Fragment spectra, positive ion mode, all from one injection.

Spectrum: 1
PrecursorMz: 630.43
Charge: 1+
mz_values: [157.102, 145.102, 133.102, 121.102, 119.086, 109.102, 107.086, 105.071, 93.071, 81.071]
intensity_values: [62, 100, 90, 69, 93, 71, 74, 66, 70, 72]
Fragments with one fitting formula: 157.102 C12H13+, 119.086 C9H11+, 109.102 C8H13+. Observed at 8.5 min.

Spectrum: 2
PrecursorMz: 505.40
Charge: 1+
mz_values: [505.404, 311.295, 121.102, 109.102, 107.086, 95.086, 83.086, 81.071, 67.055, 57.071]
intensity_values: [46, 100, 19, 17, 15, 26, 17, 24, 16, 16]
Fragments with one fitting formula: 109.102 C8H13+, 107.086 C8H11+, 95.086 C7H11+, 81.071 C6H9+. Observed at 8.5 min.

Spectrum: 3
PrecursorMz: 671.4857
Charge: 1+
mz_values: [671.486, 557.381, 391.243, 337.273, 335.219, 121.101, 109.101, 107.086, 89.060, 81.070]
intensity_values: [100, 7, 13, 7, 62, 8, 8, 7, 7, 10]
Fragments with one fitting formula: 109.101 C8H13+, 107.086 C8H11+, 89.060 C4H9O2+, 81.070 C6H9+. Observed at 8.5 min.

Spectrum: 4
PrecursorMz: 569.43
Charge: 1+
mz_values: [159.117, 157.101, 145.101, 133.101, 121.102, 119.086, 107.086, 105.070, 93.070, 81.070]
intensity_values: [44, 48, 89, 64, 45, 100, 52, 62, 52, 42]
Fragments with one fitting formula: 159.117 C12H15+, 157.101 C12H13+, 119.086 C9H11+, 107.086 C8H11+, 105.070 C8H9+, 93.070 C7H9+, 81.070 C6H9+. Observed at 8.5 min.

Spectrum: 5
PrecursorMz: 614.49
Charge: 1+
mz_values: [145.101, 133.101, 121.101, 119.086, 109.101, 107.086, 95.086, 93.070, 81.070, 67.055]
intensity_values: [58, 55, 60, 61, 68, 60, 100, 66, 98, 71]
Fragments with one fitting formula: 119.086 C9H11+, 109.101 C8H13+, 107.086 C8H11+, 95.086 C7H11+, 93.070 C7H9+, 81.070 C6H9+, 67.055 C5H7+. Observed at 8.5 min.

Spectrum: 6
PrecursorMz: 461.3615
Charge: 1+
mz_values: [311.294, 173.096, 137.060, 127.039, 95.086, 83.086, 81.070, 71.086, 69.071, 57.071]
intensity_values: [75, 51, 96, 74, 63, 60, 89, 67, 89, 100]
Fragments with one fitting formula: 127.039 C6H7O3+, 95.086 C7H11+, 83.086 C6H11+, 81.070 C6H9+, 71.086 C5H11+, 69.071 C5H9+. Observed at 8.5 min.

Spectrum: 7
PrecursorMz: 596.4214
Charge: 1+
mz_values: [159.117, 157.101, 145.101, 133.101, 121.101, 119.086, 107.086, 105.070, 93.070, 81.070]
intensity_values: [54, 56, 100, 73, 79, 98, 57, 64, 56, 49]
Fragments with one fitting formula: 159.117 C12H15+, 157.101 C12H13+, 119.086 C9H11+, 107.086 C8H11+, 105.070 C8H9+, 93.070 C7H9+, 81.070 C6H9+. Observed at 8.5 min.

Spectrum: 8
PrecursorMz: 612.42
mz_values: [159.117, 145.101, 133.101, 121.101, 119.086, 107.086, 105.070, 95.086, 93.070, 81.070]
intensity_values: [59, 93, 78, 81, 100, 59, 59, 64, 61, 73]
Fragments with one fitting formula: 159.117 C12H15+, 119.086 C9H11+, 107.086 C8H11+, 105.070 C8H9+, 95.086 C7H11+, 93.070 C7H9+, 81.070 C6H9+. Observed at 8.5 min.

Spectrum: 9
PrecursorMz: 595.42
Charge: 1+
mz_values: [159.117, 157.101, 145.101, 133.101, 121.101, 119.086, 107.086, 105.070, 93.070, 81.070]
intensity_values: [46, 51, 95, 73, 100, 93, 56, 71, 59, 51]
Fragments with one fitting formula: 159.117 C12H15+, 157.101 C12H13+, 119.086 C9H11+, 107.086 C8H11+, 105.070 C8H9+, 93.070 C7H9+, 81.070 C6H9+. Observed at 8.5 min.

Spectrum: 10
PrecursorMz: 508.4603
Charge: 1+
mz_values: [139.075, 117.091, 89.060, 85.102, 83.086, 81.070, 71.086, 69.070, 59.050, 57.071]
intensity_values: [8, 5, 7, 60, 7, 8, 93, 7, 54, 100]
Fragments with one fitting formula: 117.091 C6H13O2+, 89.060 C4H9O2+, 85.102 C6H13+, 83.086 C6H11+, 81.070 C6H9+, 71.086 C5H11+, 69.070 C5H9+, 59.050 C3H7O+, 57.071 C4H9+. Observed at 8.5 min.

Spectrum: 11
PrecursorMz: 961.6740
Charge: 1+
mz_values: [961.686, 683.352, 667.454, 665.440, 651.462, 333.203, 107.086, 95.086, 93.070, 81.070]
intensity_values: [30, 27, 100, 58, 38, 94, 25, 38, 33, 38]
Fragments with one fitting formula: 107.086 C8H11+, 95.086 C7H11+, 93.070 C7H9+, 81.070 C6H9+. Observed at 8.6 min.

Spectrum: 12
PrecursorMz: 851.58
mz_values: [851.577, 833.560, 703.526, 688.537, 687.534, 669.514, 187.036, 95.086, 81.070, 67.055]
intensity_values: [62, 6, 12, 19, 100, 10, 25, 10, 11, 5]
Fragments with one fitting formula: 95.086 C7H11+, 81.070 C6H9+, 67.055 C5H7+. Observed at 8.6 min.

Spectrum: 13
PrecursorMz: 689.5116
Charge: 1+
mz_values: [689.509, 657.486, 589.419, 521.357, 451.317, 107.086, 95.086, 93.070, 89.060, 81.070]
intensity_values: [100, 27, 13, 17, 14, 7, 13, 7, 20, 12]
Fragments with one fitting formula: 107.086 C8H11+, 95.086 C7H11+, 93.070 C7H9+, 89.060 C4H9O2+, 81.070 C6H9+. Observed at 8.6 min.

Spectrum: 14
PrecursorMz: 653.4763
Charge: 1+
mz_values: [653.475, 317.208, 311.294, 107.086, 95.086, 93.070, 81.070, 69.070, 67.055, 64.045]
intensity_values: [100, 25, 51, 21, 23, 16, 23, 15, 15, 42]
Fragments with one fitting formula: 107.086 C8H11+, 95.086 C7H11+, 93.070 C7H9+, 81.070 C6H9+, 69.070 C5H9+, 67.055 C5H7+. Observed at 8.6 min.

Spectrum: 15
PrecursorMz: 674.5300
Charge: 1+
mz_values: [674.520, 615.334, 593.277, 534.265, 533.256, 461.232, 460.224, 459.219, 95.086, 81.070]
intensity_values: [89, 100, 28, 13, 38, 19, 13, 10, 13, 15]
Fragments with one fitting formula: 95.086 C7H11+, 81.070 C6H9+. Observed at 8.6 min.

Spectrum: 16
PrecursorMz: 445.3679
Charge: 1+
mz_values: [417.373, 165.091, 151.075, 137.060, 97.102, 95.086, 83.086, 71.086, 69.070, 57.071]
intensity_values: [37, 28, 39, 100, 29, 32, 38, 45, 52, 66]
Fragments with one fitting formula: 97.102 C7H13+, 95.086 C7H11+, 83.086 C6H11+, 71.086 C5H11+, 69.070 C5H9+. Observed at 8.6 min.

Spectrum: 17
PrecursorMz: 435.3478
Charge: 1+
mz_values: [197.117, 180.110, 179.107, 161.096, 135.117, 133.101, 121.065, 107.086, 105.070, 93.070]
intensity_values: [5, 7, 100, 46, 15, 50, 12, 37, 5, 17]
Fragments with one fitting formula: 121.065 C8H9O+, 107.086 C8H11+, 105.070 C8H9+, 93.070 C7H9+. Observed at 8.6 min.

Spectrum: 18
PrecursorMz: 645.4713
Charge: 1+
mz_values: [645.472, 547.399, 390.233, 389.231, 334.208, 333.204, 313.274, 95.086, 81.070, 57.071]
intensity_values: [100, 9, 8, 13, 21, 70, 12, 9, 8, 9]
Fragments with one fitting formula: 95.086 C7H11+, 81.070 C6H9+. Observed at 8.6 min.

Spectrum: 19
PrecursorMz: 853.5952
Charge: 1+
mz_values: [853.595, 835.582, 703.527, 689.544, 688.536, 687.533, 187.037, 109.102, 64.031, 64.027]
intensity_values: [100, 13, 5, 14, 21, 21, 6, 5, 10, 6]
Fragments with one fitting formula: 109.102 C8H13+. Observed at 8.6 min.

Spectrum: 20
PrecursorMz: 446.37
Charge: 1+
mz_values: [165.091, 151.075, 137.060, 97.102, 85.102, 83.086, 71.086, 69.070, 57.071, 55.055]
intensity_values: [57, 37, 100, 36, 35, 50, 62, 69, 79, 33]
Tentative composition C29H49O3+. What was isolated is the M+1 isotope of that ion. Confidence 0.80. Observed at 8.7 min.

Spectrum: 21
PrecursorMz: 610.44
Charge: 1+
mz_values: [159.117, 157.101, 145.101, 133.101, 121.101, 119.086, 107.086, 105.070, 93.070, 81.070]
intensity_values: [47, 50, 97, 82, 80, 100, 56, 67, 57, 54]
Fragments with one fitting formula: 159.117 C12H15+, 157.101 C12H13+, 119.086 C9H11+, 107.086 C8H11+, 105.070 C8H9+, 93.070 C7H9+, 81.070 C6H9+. Observed at 8.7 min.

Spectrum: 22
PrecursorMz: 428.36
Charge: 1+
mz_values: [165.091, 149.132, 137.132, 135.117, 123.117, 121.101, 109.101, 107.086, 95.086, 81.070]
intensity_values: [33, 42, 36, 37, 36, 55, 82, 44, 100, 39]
Fragments with one fitting formula: 149.132 C11H17+, 137.132 C10H17+, 109.101 C8H13+, 107.086 C8H11+, 95.086 C7H11+, 81.070 C6H9+. Observed at 8.7 min.

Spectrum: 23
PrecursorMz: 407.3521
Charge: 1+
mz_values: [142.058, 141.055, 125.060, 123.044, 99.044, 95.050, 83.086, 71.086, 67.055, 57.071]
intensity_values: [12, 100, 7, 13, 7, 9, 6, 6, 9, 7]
Fragments with one fitting formula: 141.055 C7H9O3+, 125.060 C7H9O2+, 123.044 C7H7O2+, 99.044 C5H7O2+, 95.050 C6H7O+, 83.086 C6H11+, 71.086 C5H11+, 67.055 C5H7+. Observed at 8.7 min.

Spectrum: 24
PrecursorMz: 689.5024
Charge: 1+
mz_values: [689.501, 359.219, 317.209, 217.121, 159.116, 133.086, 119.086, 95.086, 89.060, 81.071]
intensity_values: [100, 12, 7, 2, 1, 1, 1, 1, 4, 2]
Fragments with one fitting formula: 119.086 C9H11+, 95.086 C7H11+, 89.060 C4H9O2+, 81.071 C6H9+. Observed at 8.7 min.

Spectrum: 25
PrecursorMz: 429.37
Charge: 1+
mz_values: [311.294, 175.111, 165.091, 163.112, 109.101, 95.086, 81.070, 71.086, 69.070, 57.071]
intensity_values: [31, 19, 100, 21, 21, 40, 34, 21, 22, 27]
Fragments with one fitting formula: 163.112 C11H15O+, 109.101 C8H13+, 95.086 C7H11+, 81.070 C6H9+, 71.086 C5H11+, 69.070 C5H9+, 57.071 C4H9+. Observed at 8.7 min.

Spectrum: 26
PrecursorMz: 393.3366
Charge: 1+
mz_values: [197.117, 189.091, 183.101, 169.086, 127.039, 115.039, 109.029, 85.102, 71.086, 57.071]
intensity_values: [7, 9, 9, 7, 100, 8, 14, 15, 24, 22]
Fragments with one fitting formula: 127.039 C6H7O3+, 115.039 C5H7O3+, 109.029 C6H5O2+, 85.102 C6H13+, 71.086 C5H11+. Observed at 8.7 min.

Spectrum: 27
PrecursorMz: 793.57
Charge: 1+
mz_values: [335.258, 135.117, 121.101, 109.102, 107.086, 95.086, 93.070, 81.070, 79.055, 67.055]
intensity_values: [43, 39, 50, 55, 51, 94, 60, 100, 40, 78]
Fragments with one fitting formula: 109.102 C8H13+, 107.086 C8H11+, 95.086 C7H11+, 93.070 C7H9+, 81.070 C6H9+, 79.055 C6H7+, 67.055 C5H7+. Observed at 8.7 min.

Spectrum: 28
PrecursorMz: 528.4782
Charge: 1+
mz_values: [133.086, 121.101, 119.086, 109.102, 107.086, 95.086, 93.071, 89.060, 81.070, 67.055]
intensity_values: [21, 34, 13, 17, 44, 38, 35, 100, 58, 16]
Fragments with one fitting formula: 119.086 C9H11+, 109.102 C8H13+, 107.086 C8H11+, 95.086 C7H11+, 93.071 C7H9+, 89.060 C4H9O2+, 81.070 C6H9+, 67.055 C5H7+. Observed at 8.7 min.

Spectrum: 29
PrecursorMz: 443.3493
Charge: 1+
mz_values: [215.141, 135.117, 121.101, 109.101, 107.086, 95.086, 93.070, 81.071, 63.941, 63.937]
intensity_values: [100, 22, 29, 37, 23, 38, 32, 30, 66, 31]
Fragments with one fitting formula: 109.101 C8H13+, 107.086 C8H11+, 95.086 C7H11+, 93.070 C7H9+, 81.071 C6H9+. Observed at 8.8 min.

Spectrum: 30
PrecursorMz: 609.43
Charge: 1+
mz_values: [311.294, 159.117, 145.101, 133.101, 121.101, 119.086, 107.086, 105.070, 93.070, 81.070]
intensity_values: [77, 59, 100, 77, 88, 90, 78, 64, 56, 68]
Fragments with one fitting formula: 159.117 C12H15+, 119.086 C9H11+, 107.086 C8H11+, 105.070 C8H9+, 93.070 C7H9+, 81.070 C6H9+. Observed at 8.8 min.

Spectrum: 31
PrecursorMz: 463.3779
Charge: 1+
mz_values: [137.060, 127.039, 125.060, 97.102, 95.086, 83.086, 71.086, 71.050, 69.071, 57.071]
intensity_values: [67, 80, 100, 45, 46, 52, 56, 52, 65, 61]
Fragments with one fitting formula: 127.039 C6H7O3+, 125.060 C7H9O2+, 97.102 C7H13+, 95.086 C7H11+, 83.086 C6H11+, 71.086 C5H11+, 71.050 C4H7O+, 69.071 C5H9+. Observed at 8.8 min.

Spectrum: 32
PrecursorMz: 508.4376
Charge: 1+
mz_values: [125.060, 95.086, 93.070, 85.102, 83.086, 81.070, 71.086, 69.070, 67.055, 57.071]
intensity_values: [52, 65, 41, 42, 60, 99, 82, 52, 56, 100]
Fragments with one fitting formula: 125.060 C7H9O2+, 95.086 C7H11+, 93.070 C7H9+, 85.102 C6H13+, 83.086 C6H11+, 81.070 C6H9+, 71.086 C5H11+, 69.070 C5H9+, 67.055 C5H7+. Observed at 8.8 min.

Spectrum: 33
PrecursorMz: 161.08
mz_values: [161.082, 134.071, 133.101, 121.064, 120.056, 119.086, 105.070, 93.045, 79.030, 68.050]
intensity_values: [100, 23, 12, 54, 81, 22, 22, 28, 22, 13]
Fragments with one fitting formula: 93.045 C5H5N2+, 79.030 C4H3N2+, 68.050 C4H6N+. Observed at 8.8 min.

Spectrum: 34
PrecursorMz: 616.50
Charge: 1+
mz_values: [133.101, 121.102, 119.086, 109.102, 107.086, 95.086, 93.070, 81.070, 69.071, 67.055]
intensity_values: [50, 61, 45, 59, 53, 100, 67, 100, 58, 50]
Tentative composition C39H67O5+. Observed at 8.8 min.

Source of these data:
Species: Euphorbiaceae
Acquired on: Q-Exactive Plus
Preparation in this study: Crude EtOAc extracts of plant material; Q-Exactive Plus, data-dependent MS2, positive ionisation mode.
Setting: New Caledonia
Material: plant crude extract
Extract: ethyl acetate
Method: Q-Exactive Plus, ddMS2, positive mode
Study: New Caledonian Euphorbiaceae part1
